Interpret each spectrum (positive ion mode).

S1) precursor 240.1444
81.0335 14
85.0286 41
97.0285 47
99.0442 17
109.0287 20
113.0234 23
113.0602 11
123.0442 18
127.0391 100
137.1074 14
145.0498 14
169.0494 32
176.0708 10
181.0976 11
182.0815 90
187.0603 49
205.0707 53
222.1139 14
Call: The ion is C9H22NO6+. A better scan would help confirm this. Retention 0.7 min.
Assigned peaks: 81.0335: C5H5O+ | 85.0286: C4H5O2+ | 97.0285: C5H5O2+ | 99.0442: C5H7O2+ | 109.0287: C6H5O2+ | 113.0234: C5H5O3+ | 113.0602: C6H9O2+ | 123.0442: C7H7O2+ | 127.0391: C6H7O3+ | 145.0498: C6H9O4+ (C3H13NO2 lost)

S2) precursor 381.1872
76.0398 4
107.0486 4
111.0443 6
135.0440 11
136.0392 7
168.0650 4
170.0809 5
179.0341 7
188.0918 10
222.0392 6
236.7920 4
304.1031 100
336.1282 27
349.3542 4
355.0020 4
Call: Low-mass fragments fit 136.0392 C7H6NO2+, 111.0443 C6H7O2+. Retention 1.0 min.

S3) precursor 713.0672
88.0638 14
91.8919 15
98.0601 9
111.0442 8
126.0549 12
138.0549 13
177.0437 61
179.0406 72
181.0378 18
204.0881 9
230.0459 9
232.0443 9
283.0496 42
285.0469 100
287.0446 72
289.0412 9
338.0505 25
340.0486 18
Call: Low-mass fragments fit 138.0549 C7H8NO2+, 126.0549 C6H8NO2+, 111.0442 C6H7O2+, 98.0601 C5H8NO+. Retention 0.7 min.

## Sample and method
Source given for the study: Ocean Environmental Samples
MS platform: Q Exactive
Method: Q Exactive LC-MS
Dataset: 220420 PlumesBlooms EnvMetabOrbi
